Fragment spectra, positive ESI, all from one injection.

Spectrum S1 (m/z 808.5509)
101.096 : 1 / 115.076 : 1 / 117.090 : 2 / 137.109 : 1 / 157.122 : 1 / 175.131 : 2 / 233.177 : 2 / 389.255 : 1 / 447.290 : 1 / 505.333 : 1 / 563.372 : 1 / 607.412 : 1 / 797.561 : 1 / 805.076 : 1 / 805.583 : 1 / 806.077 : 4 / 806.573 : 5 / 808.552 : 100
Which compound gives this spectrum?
By mass alone: 157.122 C9H17O2+, 115.076 C6H11O2+. Eluted at 496 s.

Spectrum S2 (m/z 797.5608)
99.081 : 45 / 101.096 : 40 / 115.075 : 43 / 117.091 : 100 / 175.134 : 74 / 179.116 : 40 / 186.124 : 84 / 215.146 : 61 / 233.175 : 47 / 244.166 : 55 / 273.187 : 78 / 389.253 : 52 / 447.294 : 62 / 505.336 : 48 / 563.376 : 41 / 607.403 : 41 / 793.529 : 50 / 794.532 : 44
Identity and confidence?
By mass alone: 117.091 C6H13O2+, 115.075 C6H11O2+, 101.096 C6H13O+, 99.081 C6H11O+. Eluted at 496 s.

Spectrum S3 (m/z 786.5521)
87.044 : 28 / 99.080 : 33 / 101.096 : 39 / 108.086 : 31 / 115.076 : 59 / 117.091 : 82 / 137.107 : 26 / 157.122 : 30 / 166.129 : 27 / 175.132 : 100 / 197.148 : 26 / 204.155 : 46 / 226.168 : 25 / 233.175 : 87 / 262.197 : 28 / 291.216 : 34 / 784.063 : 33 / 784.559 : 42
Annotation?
By mass alone: 157.122 C9H17O2+, 137.107 C8H13N2+, 101.096 C6H13O+, 99.080 C6H11O+, 87.044 C4H7O2+. Eluted at 497 s.

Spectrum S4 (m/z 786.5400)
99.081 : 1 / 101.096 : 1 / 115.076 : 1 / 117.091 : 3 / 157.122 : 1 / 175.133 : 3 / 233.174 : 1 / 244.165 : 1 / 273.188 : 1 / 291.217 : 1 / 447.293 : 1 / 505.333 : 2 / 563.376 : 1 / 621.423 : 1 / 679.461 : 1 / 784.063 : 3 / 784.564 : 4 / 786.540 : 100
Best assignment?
Ion formula probably C46H77NO7P+. This scan alone may not settle the call. Eluted at 499 s.

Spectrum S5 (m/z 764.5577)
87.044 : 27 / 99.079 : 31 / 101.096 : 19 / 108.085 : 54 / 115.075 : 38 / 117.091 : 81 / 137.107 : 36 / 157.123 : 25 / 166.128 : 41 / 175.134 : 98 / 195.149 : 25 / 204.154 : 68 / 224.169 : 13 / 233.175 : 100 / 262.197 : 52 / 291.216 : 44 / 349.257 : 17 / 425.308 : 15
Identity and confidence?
Ion formula probably C44H79NO7P+. This scan alone may not settle the call. Eluted at 499 s.

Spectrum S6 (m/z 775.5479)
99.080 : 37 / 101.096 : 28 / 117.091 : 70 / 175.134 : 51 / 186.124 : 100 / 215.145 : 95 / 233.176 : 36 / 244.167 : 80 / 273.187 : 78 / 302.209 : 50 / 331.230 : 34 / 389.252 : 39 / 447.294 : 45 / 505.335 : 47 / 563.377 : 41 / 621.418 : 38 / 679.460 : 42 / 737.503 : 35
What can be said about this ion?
By mass alone: 117.091 C6H13O2+, 101.096 C6H13O+. Eluted at 500 s.

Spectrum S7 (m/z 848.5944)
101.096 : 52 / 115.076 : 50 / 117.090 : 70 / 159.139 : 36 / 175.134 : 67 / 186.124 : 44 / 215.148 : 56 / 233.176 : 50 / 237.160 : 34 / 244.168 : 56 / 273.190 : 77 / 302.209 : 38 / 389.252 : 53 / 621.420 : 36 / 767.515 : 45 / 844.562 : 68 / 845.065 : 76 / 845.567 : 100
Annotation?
By mass alone: 115.076 C6H11O2+, 101.096 C6H13O+. Eluted at 501 s.

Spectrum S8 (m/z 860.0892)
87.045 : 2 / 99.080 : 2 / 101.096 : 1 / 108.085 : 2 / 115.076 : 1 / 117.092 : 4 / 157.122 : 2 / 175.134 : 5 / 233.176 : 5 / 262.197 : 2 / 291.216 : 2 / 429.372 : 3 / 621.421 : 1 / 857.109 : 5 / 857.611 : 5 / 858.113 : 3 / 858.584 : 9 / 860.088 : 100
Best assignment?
By mass alone: 115.076 C6H11O2+, 101.096 C6H13O+, 99.080 C6H11O+, 87.045 C4H7O2+. Eluted at 502 s.

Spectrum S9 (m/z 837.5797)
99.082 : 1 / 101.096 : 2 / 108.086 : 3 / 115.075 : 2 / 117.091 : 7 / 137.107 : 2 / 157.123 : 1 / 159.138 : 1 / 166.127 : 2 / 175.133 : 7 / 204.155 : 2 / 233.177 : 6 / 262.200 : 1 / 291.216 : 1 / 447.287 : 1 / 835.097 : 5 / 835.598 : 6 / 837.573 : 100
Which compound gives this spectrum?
By mass alone: 159.138 C9H19O2+, 157.123 C9H17O2+, 137.107 C8H13N2+, 117.091 C6H13O2+, 115.075 C6H11O2+, 101.096 C6H13O+. Eluted at 503 s.

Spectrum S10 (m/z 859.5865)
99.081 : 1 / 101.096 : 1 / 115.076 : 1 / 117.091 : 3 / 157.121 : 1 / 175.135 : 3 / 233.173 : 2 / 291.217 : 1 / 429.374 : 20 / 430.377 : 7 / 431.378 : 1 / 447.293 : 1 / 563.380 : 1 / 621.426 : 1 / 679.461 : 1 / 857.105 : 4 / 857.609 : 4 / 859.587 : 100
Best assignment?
By mass alone: 117.091 C6H13O2+, 101.096 C6H13O+, 99.081 C6H11O+. Eluted at 503 s.

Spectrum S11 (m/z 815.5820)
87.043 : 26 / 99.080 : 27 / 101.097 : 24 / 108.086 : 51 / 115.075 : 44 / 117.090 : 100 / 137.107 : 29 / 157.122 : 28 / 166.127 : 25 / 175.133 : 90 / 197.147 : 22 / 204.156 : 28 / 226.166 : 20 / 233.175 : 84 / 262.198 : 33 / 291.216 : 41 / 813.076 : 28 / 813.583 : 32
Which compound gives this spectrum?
By mass alone: 157.122 C9H17O2+, 137.107 C8H13N2+, 115.075 C6H11O2+, 99.080 C6H11O+. Eluted at 505 s.

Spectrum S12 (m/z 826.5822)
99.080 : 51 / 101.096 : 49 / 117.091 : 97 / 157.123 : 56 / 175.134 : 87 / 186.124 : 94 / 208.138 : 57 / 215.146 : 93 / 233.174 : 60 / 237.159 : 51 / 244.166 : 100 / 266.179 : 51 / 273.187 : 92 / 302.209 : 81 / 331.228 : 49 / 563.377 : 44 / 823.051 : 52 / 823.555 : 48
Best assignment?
By mass alone: 157.123 C9H17O2+, 117.091 C6H13O2+. Eluted at 506 s.

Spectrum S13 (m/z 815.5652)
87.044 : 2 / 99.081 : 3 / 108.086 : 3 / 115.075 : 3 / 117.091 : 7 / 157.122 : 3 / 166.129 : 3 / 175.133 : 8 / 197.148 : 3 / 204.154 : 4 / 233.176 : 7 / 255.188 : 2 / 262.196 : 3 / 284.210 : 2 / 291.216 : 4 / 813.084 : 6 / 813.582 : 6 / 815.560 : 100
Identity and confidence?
By mass alone: 157.122 C9H17O2+, 117.091 C6H13O2+, 99.081 C6H11O+, 87.044 C4H7O2+. Eluted at 507 s.

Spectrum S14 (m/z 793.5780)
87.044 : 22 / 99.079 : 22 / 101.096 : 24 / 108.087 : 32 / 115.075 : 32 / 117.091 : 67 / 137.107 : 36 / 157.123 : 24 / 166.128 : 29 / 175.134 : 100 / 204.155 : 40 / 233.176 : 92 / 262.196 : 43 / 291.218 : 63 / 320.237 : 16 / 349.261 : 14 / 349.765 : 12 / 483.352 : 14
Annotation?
By mass alone: 137.107 C8H13N2+, 115.075 C6H11O2+, 101.096 C6H13O+, 87.044 C4H7O2+. Eluted at 507 s.

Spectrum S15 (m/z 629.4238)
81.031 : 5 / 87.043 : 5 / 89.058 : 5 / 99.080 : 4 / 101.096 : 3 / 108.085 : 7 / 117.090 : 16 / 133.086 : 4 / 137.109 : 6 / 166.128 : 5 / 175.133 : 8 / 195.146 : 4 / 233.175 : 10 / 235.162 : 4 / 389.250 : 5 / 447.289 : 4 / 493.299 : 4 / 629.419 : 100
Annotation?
By mass alone: 133.086 C6H13O3+, 101.096 C6H13O+. Often a marker: 133.086 (polyethylene glycol unit); isomers are possible. Eluted at 507 s.

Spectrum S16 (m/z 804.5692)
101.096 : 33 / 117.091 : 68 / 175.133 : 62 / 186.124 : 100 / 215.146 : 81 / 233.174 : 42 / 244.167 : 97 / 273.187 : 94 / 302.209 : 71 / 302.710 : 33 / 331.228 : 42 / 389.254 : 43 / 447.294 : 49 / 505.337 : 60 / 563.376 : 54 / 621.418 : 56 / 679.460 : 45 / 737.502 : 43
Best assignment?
By mass alone: 117.091 C6H13O2+, 101.096 C6H13O+. Eluted at 507 s.

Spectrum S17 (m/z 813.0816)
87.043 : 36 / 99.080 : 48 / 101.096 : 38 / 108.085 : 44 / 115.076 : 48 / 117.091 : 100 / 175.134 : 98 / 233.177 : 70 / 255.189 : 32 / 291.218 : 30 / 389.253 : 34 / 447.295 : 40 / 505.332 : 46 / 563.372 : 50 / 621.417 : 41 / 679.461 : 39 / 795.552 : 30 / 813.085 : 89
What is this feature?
By mass alone: 117.091 C6H13O2+, 115.076 C6H11O2+, 101.096 C6H13O+. Eluted at 508 s.

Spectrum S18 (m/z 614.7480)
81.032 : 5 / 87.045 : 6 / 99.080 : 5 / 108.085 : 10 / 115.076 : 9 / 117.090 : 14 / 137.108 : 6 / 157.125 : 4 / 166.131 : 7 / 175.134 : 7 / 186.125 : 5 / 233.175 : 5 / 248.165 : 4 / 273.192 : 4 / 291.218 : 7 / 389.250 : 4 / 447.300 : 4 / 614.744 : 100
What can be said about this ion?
By mass alone: 137.108 C8H13N2+, 115.076 C6H11O2+, 99.080 C6H11O+. Eluted at 509 s.

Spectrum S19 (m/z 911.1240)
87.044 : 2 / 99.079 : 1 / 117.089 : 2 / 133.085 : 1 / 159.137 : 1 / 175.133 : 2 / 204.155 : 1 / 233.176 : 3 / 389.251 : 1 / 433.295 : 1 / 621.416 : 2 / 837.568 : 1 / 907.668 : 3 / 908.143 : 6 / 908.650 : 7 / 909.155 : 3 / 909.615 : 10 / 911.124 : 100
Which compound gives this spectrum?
By mass alone: 87.044 C4H7O2+. Eluted at 510 s.

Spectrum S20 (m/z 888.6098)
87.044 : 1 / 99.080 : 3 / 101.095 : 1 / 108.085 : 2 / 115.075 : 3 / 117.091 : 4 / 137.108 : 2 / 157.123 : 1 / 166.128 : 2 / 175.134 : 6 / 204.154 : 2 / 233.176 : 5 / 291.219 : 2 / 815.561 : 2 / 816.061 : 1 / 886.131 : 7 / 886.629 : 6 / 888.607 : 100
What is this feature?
By mass alone: 157.123 C9H17O2+, 117.091 C6H13O2+, 99.080 C6H11O+, 87.044 C4H7O2+. Eluted at 510 s.

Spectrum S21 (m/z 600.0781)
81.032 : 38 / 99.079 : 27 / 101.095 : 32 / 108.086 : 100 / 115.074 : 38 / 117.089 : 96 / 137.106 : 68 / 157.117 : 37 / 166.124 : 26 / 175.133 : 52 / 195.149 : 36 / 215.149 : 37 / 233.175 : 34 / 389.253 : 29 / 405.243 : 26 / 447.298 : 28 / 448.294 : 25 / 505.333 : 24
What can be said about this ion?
Unknown. Eluted at 510 s.

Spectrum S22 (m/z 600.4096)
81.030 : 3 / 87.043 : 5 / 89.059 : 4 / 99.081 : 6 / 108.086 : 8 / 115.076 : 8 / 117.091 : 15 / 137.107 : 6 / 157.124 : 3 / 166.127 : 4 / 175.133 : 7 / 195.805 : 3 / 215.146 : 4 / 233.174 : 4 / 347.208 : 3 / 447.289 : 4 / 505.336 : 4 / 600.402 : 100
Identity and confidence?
By mass alone: 117.091 C6H13O2+, 115.076 C6H11O2+, 99.081 C6H11O+. Eluted at 511 s.

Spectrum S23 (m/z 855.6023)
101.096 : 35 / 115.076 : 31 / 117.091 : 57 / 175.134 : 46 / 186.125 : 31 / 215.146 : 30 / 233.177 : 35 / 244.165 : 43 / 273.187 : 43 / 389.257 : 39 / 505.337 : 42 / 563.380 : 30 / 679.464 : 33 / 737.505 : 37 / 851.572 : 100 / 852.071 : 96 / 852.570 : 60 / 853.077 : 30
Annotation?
By mass alone: 117.091 C6H13O2+, 115.076 C6H11O2+, 101.096 C6H13O+. Eluted at 512 s.

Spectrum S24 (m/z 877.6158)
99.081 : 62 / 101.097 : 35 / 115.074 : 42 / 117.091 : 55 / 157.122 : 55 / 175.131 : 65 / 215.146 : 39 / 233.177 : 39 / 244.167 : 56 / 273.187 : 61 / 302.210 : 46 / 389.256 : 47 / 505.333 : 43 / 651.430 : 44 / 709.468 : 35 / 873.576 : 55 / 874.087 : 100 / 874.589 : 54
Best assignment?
By mass alone: 157.122 C9H17O2+, 117.091 C6H13O2+. Eluted at 512 s.

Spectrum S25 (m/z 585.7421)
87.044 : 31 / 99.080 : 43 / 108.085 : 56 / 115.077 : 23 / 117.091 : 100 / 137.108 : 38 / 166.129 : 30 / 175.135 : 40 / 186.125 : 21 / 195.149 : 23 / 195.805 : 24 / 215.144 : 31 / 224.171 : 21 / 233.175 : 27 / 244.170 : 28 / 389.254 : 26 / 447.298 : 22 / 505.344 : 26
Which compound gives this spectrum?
By mass alone: 137.108 C8H13N2+, 117.091 C6H13O2+, 87.044 C4H7O2+. Eluted at 512 s.
